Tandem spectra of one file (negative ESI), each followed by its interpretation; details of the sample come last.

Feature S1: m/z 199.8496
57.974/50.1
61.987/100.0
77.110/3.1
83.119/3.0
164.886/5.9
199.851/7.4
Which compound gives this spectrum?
Reads as inorganic or metal-containing ion. A better scan would help confirm this. The spectrum may be mixed. Observed at 8.8 min. Energy setting: 30.

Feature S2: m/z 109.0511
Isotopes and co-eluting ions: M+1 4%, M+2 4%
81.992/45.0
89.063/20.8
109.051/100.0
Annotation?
Ion formula probably C3H9O4-. A better scan would help confirm this. Observed at 9.0 min. Energy setting: 30.

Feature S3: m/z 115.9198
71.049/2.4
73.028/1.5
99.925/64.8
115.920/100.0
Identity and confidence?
Reads as inorganic or metal-containing ion. A better scan would help confirm this. Observed at 8.8 min. Energy setting: 30.

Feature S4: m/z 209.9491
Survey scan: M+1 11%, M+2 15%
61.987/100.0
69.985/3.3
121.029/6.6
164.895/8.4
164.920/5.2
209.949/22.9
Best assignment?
Reads as inorganic or metal-containing ion. A better scan would help confirm this. Observed at 8.8 min. Energy setting: 30.

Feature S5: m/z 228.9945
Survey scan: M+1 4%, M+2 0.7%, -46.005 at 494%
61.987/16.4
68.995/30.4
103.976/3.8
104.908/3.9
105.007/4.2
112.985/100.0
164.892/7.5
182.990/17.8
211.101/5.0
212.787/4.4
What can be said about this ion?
Composition C4H3F6O4-; not identified further. This ion alone may not settle the call. Observed at 8.9 min. Energy setting: 30.

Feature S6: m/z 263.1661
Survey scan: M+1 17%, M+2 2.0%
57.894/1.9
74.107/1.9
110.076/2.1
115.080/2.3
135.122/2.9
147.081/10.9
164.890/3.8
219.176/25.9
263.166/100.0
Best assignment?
Ion formula probably C16H23O3-. Observed at 9.1 min. Energy setting: 30.
Fragment ions: 147.081 = C10H11O-; 219.176 = C15H23O- (loss of CO2); 263.166 = C16H23O3- (precursor)

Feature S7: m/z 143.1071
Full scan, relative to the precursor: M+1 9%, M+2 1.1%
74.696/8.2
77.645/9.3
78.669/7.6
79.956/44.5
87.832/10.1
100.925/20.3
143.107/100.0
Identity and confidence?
Reads as inorganic or metal-containing ion. Observed at 9.2 min. Energy setting: 30.

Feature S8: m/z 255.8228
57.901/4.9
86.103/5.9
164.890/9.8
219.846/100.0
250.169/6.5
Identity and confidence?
Reads as inorganic or metal-containing ion. The spectrum may be mixed. Observed at 9.3 min. Energy setting: 30.

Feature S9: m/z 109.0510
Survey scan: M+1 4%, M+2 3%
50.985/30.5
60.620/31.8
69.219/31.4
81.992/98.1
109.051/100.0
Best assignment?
Ion formula probably C3H9O4-. A better scan would help confirm this. Much of the strong signal is not assigned to this ion. Observed at 9.1 min. Energy setting: 30.

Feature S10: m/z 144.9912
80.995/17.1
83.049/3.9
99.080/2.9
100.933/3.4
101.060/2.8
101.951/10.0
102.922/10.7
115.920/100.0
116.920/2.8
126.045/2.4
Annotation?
Reads as inorganic or metal-containing ion. The spectrum may be mixed. Observed at 8.8 min. Energy setting: 30.

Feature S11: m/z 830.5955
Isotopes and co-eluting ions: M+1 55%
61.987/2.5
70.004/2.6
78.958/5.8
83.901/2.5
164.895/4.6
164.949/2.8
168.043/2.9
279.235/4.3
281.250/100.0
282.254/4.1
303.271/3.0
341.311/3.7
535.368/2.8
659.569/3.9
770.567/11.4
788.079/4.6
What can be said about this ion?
Ion C45H85NO10P-, likely [M+HCOO]- of C44H84NO8P; structure open. Likely class: Glycerophospholipids. A better scan would help confirm this. Observed at 8.8 min. Energy setting: 30.
Fragment ions: 279.235 = C18H31O2-; 281.250 = C18H33O2-

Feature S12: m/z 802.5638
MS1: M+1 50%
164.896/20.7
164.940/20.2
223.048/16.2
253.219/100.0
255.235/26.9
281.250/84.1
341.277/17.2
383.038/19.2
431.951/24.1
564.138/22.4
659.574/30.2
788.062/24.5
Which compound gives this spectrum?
Likely the lipid PC 34:2 (C42H80NO8P, [M+HCOO]-). A better scan would help confirm this. Observed at 9.1 min. Energy setting: 30.
Fragment ions: 253.219 = C16H29O2-; 255.235 = C16H31O2-; 281.250 = C18H33O2-

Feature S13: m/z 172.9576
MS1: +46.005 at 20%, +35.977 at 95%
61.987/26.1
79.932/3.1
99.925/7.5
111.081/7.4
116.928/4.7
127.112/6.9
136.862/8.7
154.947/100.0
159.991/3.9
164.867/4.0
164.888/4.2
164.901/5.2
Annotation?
Reads as inorganic or metal-containing ion. Observed at 8.9 min. Energy setting: 30.

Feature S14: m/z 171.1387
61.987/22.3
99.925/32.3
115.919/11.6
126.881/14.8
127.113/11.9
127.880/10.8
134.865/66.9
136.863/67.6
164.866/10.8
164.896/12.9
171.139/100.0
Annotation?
Reads as inorganic or metal-containing ion. The spectrum may be mixed. Observed at 8.9 min. Energy setting: 30.

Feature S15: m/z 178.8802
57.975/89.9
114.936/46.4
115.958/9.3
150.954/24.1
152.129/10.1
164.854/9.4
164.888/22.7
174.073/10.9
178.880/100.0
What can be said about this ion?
Reads as inorganic or metal-containing ion. The spectrum may be mixed. Observed at 9.1 min. Energy setting: 30.

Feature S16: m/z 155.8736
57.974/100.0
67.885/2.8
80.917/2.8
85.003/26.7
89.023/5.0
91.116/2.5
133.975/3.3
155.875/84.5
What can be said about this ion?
Reads as inorganic or metal-containing ion. Observed at 9.2 min. Energy setting: 30.

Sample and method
Mass spectrometer: Thermo Q Exactive Orbitrap
Preparation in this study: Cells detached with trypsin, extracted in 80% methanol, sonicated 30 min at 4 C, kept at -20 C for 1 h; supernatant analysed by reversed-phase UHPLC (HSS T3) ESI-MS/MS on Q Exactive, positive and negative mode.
Run details: run type: pooled QC; method: negative mode, reversed phase; material: Cultured cells; chromatography: Reversed phase; Acquity UPLC HSS T3 (150 x 2.1mm,1.8um)
Data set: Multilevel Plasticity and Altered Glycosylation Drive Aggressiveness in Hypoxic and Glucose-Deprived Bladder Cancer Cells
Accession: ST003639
